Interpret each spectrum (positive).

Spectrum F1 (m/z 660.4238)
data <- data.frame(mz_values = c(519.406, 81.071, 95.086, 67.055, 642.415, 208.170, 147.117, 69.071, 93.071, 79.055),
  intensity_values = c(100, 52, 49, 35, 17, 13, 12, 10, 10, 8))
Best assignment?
Tentative composition C34H63NO9P+.
Fragment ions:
m/z 642.415 C34H61NO8P+ (H2O lost)
m/z 519.406 C32H55O5+ (C2H8NO4P lost)
m/z 208.170 C13H22NO+
m/z 147.117 C11H15+
m/z 95.086 C7H11+
m/z 93.071 C7H9+
m/z 81.071 C6H9+
m/z 79.055 C6H7+
m/z 69.071 C5H9+
m/z 67.055 C5H7+

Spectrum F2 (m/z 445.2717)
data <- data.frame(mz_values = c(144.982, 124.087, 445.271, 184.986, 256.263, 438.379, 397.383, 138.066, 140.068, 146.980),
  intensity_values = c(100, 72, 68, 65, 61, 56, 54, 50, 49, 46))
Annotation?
Fragments with one fitting formula: 138.066 C6H8N3O+, 124.087 C6H10N3+.

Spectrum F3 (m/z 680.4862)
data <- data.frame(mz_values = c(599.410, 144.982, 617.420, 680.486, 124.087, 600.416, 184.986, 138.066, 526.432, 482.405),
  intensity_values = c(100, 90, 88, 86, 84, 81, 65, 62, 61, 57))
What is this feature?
Fragments with one fitting formula: 138.066 C6H8N3O+, 124.087 C6H10N3+.

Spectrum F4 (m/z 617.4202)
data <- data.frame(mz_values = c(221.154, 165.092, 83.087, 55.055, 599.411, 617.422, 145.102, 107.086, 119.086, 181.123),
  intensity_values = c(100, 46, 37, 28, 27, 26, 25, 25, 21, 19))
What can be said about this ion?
Likely formula C40H56O5 ([M+H]+, ion C40H57O5+).
Fragment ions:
m/z 617.422 C40H57O5+ (precursor)
m/z 599.411 C40H55O4+ (H2O lost)
m/z 221.154 C14H21O2+
m/z 181.123 C11H17O2+
m/z 165.092 C10H13O2+
m/z 145.102 C11H13+
m/z 119.086 C9H11+
m/z 107.086 C8H11+
m/z 83.087 C6H11+
m/z 55.055 C4H7+

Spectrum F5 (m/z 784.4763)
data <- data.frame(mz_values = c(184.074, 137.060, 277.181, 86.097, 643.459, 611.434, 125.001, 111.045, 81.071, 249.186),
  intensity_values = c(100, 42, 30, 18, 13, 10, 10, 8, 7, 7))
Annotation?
Losses from the precursor: C2H8NO4P to 643.459. Fragments with one fitting formula: 111.045 C6H7O2+, 86.097 C5H12N+, 81.071 C6H9+.

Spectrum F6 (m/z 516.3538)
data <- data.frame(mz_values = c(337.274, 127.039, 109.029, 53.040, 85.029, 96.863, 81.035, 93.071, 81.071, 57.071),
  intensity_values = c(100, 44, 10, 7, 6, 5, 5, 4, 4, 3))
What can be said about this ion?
Tentative composition C27H50NO8+.
Fragment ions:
m/z 337.274 C21H37O3+ (C6H13NO5 lost)
m/z 127.039 C6H7O3+
m/z 109.029 C6H5O2+
m/z 93.071 C7H9+
m/z 85.029 C4H5O2+
m/z 81.071 C6H9+
m/z 81.035 C5H5O+
m/z 53.040 C4H5+

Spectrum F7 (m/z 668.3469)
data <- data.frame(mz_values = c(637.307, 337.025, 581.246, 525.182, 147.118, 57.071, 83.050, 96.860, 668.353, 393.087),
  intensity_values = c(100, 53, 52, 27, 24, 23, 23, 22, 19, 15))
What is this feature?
Losses from the precursor: CH5N to 637.307. Fragments with one fitting formula: 147.118 C11H15+. Ranked ion formulas (unconfirmed): C34H54NO10S+, score 0.15.

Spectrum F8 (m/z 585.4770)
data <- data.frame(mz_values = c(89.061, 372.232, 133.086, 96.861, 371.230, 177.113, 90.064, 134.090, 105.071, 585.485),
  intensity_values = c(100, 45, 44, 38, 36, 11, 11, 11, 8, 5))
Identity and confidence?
Fragments with one fitting formula: 133.086 C6H13O3+, 105.071 C8H9+, 89.061 C4H9O2+.

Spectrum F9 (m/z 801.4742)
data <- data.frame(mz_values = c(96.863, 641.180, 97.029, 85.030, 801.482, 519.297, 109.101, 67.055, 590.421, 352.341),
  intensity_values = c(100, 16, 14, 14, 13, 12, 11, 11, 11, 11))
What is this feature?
Fragments with one fitting formula: 109.101 C8H13+, 97.029 C5H5O2+, 85.030 C4H5O2+.

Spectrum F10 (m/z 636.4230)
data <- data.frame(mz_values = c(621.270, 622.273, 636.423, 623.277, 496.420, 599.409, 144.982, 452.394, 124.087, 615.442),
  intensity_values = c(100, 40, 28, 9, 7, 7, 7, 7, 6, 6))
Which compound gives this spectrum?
Fragments with one fitting formula: 124.087 C6H10N3+.

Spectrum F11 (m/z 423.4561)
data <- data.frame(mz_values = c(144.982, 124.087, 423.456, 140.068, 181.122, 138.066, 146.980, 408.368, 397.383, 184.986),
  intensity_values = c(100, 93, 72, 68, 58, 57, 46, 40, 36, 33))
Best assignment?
Fragments with one fitting formula: 138.066 C6H8N3O+, 124.087 C6H10N3+.

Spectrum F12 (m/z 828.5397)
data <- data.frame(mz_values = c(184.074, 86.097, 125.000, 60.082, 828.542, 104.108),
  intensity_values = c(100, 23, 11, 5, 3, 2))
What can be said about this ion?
Tentative composition C44H79NO11P+. Class: Glycerophospholipids.
Fragment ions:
m/z 828.542 C44H79NO11P+ (precursor)
m/z 184.074 C5H15NO4P+
m/z 125.000 C2H6O4P+
m/z 86.097 C5H12N+
m/z 60.082 C3H10N+

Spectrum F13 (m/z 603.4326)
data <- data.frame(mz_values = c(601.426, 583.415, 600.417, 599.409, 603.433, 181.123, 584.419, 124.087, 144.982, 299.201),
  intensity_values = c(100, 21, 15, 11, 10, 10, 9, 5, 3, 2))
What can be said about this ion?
Composition C40H57O4+; not identified further. Class: Prenol lipids. The selected precursor is its M+2 isotope peak.

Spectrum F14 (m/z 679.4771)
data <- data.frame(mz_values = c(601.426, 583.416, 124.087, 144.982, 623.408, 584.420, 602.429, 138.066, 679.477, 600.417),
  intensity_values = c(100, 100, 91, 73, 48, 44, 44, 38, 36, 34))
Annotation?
Fragments with one fitting formula: 138.066 C6H8N3O+, 124.087 C6H10N3+.

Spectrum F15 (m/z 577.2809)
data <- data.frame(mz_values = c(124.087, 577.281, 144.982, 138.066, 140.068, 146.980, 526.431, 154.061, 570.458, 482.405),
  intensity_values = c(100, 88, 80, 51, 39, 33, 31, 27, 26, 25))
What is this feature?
Fragments with one fitting formula: 138.066 C6H8N3O+, 124.087 C6H10N3+.

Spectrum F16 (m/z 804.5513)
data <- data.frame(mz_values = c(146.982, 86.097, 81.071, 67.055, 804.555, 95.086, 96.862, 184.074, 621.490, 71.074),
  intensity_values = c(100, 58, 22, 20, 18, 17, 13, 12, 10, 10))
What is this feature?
A weak lead: PC 36:4, C44H80NO8P, [M+Na]+.
Fragment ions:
m/z 804.555 C44H80NNaO8P+ (precursor)
m/z 146.982 C2H5NaO4P+
m/z 95.086 C7H11+
m/z 86.097 C5H12N+
m/z 81.071 C6H9+
m/z 67.055 C5H7+

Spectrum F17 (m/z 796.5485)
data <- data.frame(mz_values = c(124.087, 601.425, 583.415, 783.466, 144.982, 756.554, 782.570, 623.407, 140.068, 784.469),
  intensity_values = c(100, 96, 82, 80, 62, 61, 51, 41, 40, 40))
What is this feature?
Tentative composition C42H80NNaO9P+. This ion alone may not settle the call.
Fragment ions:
m/z 623.407 C33H61NaO7P+ (C9H19NO2 lost)
m/z 140.068 C5H11NNaO2+
